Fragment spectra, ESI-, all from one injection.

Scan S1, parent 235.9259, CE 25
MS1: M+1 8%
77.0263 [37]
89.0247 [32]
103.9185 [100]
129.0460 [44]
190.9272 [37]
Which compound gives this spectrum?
Likely inorganic or metal-containing ion. A better scan would help confirm this. Estimated probability 0.78. Retention time: 22.9 min.

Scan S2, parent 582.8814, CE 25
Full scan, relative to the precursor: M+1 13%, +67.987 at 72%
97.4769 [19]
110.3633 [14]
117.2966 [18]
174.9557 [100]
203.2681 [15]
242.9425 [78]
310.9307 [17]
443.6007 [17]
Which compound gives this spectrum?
Likely inorganic or metal-containing ion. Estimated probability 0.80. Retention time: 22.8 min.

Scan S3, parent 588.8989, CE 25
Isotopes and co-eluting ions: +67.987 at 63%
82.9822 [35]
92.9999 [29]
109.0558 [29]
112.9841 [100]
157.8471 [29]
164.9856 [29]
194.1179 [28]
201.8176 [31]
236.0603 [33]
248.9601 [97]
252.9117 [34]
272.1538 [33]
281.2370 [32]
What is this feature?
Likely inorganic or metal-containing ion. A better scan would help confirm this. Estimated probability 0.78. Retention time: 22.8 min.

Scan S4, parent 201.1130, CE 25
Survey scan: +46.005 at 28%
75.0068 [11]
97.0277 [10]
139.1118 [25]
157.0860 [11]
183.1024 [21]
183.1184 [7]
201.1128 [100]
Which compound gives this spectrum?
Tentative composition C10H17O4-. Retention time: 22.8 min.

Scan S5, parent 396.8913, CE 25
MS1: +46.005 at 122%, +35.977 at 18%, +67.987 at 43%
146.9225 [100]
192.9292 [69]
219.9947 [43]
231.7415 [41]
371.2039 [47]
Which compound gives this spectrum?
Likely inorganic or metal-containing ion. Estimated probability 0.65. Retention time: 22.7 min.

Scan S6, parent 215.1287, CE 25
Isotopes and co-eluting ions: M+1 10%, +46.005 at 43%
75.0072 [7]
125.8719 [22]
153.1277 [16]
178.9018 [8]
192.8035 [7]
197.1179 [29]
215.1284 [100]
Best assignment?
C11H19O4-; most likely C11H20O4 as [M-H]-. No structure assigned. Estimated probability 0.78. Retention time: 22.8 min.
Ranked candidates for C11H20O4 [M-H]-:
Undecanedioic acid, O=C(O)CCCCCCCCCC(=O)O (0.30)
something else (0.70)
Annotated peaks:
153.1277 = C10H17O- (loss of CH2O3)
197.1179 = C11H17O3- (loss of H2O)
215.1284 = precursor

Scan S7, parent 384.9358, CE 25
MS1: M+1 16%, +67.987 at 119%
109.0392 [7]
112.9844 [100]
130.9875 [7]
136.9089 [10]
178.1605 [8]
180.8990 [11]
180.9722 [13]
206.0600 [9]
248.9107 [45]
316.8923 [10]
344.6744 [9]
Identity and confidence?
Likely inorganic or metal-containing ion. A better scan would help confirm this. Estimated probability 0.78. Retention time: 22.8 min.

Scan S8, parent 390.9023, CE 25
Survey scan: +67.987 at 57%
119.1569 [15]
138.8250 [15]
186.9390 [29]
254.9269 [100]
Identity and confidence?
Likely inorganic or metal-containing ion. Estimated probability 0.65. Retention time: 22.7 min.

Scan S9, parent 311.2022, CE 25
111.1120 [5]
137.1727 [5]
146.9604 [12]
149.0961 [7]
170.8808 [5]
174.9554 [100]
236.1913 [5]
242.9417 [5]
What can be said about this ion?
Tentative composition C21H27O2-. Much of the strong signal is not assigned to this ion. The spectrum may be mixed. Retention time: 22.9 min.

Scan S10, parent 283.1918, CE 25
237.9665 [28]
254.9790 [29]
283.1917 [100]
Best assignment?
Tentative composition C16H27O4-. A better scan would help confirm this. The spectrum may be mixed. Retention time: 22.8 min.

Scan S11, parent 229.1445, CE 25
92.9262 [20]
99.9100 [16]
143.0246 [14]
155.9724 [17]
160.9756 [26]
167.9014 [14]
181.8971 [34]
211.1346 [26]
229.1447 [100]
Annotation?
Ion formula C12H21O4-; adduct and structure open. Retention time: 22.7 min.

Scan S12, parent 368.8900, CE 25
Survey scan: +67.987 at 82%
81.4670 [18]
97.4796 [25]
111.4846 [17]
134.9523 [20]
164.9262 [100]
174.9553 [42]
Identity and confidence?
Likely inorganic or metal-containing ion. A better scan would help confirm this. Estimated probability 0.78. Retention time: 22.8 min.

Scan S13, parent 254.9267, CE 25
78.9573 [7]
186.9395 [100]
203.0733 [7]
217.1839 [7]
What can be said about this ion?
Likely inorganic or metal-containing ion. Estimated probability 0.65. The spectrum may be mixed. Retention time: 22.9 min.

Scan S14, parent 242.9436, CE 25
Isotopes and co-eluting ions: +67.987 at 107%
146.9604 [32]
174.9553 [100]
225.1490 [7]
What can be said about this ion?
Likely inorganic or metal-containing ion. A better scan would help confirm this. Estimated probability 0.78. Retention time: 22.7 min.

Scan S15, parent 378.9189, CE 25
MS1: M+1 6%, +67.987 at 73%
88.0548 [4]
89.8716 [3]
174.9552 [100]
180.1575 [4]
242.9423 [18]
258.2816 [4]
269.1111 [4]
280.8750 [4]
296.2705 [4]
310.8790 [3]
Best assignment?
Likely inorganic or metal-containing ion. Estimated probability 0.80. Retention time: 22.9 min.

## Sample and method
Species: Homo sapiens
MS platform: Thermo Q Exactive Orbitrap
Sample metadata: a blank or control run
Study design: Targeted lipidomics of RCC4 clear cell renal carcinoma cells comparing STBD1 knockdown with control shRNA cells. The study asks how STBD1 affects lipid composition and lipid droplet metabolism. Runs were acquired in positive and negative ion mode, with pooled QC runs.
Sample: material: renal cancer cells; strain: RCC4; genotype: control shRNA (shNC); method: negative ion mode; extract: methanol-chloroform lipid extraction; medium: DMEM with 10% fetal bovine serum
Data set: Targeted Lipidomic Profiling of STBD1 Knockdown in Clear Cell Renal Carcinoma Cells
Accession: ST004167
